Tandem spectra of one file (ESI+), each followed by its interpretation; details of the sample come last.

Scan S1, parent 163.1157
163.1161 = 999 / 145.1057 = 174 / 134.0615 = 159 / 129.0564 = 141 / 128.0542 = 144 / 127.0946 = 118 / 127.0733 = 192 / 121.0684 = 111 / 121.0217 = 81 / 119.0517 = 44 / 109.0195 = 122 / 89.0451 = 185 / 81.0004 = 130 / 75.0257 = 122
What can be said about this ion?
Ion formula probably C8H19OS+. A better scan would help confirm this. RT = 243 s

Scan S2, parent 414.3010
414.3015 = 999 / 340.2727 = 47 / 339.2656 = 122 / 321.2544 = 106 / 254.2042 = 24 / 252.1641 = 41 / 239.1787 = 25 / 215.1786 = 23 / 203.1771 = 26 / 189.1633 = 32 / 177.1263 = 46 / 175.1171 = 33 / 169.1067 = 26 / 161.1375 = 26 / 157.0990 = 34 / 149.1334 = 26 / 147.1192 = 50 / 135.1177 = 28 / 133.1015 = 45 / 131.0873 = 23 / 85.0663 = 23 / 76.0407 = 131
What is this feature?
Composition C26H40NO3+; not identified further. RT = 244 s

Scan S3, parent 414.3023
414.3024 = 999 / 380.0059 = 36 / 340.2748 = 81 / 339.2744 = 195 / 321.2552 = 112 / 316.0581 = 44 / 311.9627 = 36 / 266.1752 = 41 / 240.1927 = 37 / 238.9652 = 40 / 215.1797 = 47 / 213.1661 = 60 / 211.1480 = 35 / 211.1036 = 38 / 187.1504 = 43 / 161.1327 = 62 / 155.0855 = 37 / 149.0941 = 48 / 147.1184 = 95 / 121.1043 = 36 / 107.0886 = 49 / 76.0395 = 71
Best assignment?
Composition C26H40NO3+; not identified further. RT = 245 s

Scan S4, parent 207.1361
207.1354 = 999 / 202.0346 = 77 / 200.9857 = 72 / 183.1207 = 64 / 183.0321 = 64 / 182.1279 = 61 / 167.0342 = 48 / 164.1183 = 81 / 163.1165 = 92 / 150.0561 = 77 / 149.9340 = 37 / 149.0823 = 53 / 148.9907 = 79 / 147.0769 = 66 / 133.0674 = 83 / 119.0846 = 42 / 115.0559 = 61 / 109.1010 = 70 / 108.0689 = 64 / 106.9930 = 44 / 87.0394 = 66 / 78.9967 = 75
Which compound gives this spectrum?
Ion formula probably C11H20NaO2+. This ion alone may not settle the call. RT = 245 s

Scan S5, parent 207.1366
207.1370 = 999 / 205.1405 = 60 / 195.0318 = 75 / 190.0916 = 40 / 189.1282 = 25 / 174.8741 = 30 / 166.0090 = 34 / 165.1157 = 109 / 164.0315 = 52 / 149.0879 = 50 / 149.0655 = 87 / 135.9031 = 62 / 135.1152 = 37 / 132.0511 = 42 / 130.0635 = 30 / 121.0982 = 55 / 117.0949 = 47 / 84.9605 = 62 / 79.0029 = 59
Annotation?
Ion formula probably C11H20NaO2+. This ion alone may not settle the call. RT = 247 s

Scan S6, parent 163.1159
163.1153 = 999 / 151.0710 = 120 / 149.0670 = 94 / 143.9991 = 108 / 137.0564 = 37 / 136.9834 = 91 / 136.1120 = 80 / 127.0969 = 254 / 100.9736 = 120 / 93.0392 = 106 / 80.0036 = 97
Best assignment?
Ion formula probably C8H19OS+. A better scan would help confirm this. RT = 249 s

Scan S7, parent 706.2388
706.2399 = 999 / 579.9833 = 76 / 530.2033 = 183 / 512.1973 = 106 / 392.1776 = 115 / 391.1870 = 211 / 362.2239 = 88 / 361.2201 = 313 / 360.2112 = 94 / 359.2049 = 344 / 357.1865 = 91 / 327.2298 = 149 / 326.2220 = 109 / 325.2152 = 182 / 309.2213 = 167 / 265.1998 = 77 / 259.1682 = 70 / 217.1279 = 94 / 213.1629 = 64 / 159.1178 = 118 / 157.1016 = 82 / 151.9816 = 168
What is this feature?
Precursor loses C6H8O6 to 530.2033. By mass alone: 159.1178 C12H15+, 157.1016 C12H13+. RT = 252 s

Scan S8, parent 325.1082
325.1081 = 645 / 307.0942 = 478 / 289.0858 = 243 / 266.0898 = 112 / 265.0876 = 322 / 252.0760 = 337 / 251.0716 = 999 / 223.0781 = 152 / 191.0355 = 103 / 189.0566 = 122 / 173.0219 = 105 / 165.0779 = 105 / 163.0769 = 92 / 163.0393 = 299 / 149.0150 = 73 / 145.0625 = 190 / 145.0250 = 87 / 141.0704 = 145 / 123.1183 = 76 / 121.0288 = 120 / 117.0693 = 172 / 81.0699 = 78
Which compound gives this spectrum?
Tentatively R-10-Hydroxywarfarin, CC(=O)C(O)C(c1ccccc1)c1c(O)c2ccccc2oc1=O (C19H16O5, [M+H]+). RT = 254 s.
Assigned peaks: m/z 325.1081 C19H17O5+ (precursor); m/z 289.0858 C19H13O3+ (2 H2O lost); m/z 265.0876 C17H13O3+ (C2H4O2 lost); m/z 251.0716 C16H11O3+ (C3H6O2 lost); m/z 191.0355 C10H7O4+ (C9H10O lost); m/z 189.0566 C11H9O3+ (C8H8O2 lost); m/z 163.0769 C10H11O2+ (C9H6O3 lost); m/z 163.0393 C9H7O3+ (C10H10O2 lost); m/z 141.0704 C11H9+ (C8H8O5 lost); m/z 121.0288 C7H5O2+; m/z 117.0693 C9H9+; m/z 81.0699 C6H9+
Possible structures for C19H16O5 [M+H]+ (probability): R-10-Hydroxywarfarin, CC(=O)C(O)C(c1ccccc1)c1c(O)c2ccccc2oc1=O: 0.67; O=c1oc2ccccc2c2c1C(c1ccccc1)CC(O)(CO)O2: 0.06; not listed: 0.27

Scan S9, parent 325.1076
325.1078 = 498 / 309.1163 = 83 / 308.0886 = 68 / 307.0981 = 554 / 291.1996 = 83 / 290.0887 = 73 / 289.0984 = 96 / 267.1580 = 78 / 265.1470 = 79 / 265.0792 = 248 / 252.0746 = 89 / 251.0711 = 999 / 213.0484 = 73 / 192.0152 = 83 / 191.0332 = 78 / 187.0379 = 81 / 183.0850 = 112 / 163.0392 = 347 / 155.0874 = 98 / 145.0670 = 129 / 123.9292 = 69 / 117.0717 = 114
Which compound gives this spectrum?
Ion C19H17O5+, likely [M+H]+ of C19H16O5; structure open. RT = 255 s.
Assigned peaks: m/z 325.1078 C19H17O5+ (precursor); m/z 307.0981 C19H15O4+ (H2O lost); m/z 251.0711 C16H11O3+ (C3H6O2 lost); m/z 191.0332 C10H7O4+ (C9H10O lost); m/z 163.0392 C9H7O3+ (C10H10O2 lost); m/z 155.0874 C12H11+ (C7H6O5 lost)
Possible structures for C19H16O5 [M+H]+ (probability): R-10-Hydroxywarfarin, CC(=O)C(O)C(c1ccccc1)c1c(O)c2ccccc2oc1=O: 0.46; COC(=O)CC(c1ccccc1)c1oc2ccccc2c(=O)c1O: 0.03; 4-hydroxy-3-(4-hydroxy-3-oxo-1-phenylbutyl)chromen-2-one, O=C(CO)CC(c1ccccc1)c1c(O)c2ccccc2oc1=O (in silico): 0.03; not listed: 0.48

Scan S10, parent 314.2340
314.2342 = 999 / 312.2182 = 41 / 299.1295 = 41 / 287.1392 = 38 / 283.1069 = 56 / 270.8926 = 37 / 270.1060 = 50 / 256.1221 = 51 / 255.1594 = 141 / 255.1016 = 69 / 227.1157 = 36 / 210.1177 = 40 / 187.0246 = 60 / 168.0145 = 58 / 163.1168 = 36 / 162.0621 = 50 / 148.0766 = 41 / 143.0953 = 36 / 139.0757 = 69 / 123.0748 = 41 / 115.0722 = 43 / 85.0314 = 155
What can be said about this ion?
Ion formula probably C17H32NO4+. A better scan would help confirm this. RT = 255 s

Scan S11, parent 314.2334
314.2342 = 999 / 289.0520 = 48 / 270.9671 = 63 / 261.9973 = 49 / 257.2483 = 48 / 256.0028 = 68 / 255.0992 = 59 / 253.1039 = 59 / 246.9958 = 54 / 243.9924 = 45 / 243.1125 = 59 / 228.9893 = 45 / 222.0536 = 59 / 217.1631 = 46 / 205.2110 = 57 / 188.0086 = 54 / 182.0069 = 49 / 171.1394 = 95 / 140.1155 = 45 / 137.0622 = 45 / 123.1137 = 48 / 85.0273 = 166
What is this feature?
Ion formula probably C17H32NO4+. RT = 256 s

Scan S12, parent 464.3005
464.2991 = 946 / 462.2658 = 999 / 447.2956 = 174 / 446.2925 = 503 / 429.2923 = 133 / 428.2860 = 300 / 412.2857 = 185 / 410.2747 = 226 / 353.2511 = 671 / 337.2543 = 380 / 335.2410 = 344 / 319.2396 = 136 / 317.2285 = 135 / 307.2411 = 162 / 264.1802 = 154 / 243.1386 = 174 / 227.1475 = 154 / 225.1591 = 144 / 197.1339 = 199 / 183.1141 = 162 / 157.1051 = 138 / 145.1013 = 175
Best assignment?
Ion formula probably C26H42NO6+. RT = 258 s.
Assigned peaks: m/z 464.2991 C26H42NO6+ (precursor); m/z 446.2925 C26H40NO5+ (H2O lost); m/z 353.2511 C24H33O2+ (C2H9NO4 lost); m/z 337.2543 C24H33O+ (C2H9NO5 lost); m/z 317.2285 C24H29+ (C2H13NO6 lost); m/z 307.2411 C23H31+ (C3H11NO6 lost); m/z 264.1802 C12H26NO5+; m/z 243.1386 C16H19O2+; m/z 197.1339 C15H17+; m/z 145.1013 C11H13+
Possible structures for C26H41NO6 [M+H]+ (probability): 7-oxo-glycodeoxycholate, CC(CCC(=O)NCC(=O)O)C1CCC2C3C(=O)CC4CC(O)CCC4(C)C3CC(O)C12C: 0.22; not listed: 0.78

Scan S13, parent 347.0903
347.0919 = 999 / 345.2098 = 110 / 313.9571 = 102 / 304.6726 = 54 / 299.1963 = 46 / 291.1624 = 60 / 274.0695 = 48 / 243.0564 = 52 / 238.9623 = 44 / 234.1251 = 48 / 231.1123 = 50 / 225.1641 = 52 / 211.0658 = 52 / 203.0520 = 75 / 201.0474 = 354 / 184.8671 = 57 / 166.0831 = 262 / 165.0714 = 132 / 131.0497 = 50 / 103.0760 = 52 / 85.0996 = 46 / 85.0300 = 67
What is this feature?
Ion formula probably C19H16NaO5+. A better scan would help confirm this. RT = 261 s

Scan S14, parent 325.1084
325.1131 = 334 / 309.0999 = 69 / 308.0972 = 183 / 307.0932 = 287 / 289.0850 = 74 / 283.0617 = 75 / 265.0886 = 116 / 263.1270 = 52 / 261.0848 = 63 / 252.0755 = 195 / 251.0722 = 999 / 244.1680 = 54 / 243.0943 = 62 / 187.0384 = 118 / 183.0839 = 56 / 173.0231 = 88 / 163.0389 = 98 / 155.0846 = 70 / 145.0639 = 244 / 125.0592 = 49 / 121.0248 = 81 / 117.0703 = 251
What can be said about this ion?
Tentatively R-10-Hydroxywarfarin, CC(=O)C(O)C(c1ccccc1)c1c(O)c2ccccc2oc1=O (C19H16O5, [M+H]+). RT = 261 s.
Assigned peaks: m/z 289.0850 C19H13O3+ (2 H2O lost); m/z 283.0617 C16H11O5+ (C3H6 lost); m/z 265.0886 C17H13O3+ (C2H4O2 lost); m/z 251.0722 C16H11O3+ (C3H6O2 lost); m/z 187.0384 C11H7O3+ (C8H10O2 lost); m/z 163.0389 C9H7O3+ (C10H10O2 lost); m/z 125.0592 C7H9O2+; m/z 117.0703 C9H9+
Possible structures for C19H16O5 [M+H]+ (probability): R-10-Hydroxywarfarin, CC(=O)C(O)C(c1ccccc1)c1c(O)c2ccccc2oc1=O: 0.68; not listed: 0.32

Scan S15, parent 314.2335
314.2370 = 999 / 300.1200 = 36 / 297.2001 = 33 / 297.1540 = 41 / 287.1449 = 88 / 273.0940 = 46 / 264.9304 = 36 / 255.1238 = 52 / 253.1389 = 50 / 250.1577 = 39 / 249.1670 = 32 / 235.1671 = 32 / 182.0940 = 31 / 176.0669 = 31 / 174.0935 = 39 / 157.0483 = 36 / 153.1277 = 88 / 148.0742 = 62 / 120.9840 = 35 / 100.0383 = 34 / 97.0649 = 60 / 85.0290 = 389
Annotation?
Formula candidates: C17H32NO4+ (score 0.39, explains 43%). By mass alone: 85.0290 C4H5O2+. RT = 262 s

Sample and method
Species: Homo sapiens
Instrument: maXis 4G
Preparation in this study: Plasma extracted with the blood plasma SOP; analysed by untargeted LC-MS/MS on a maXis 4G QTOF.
Clinical group: liver cirrhosis
Material: blood plasma
Title: Nobel twin study blood plasma
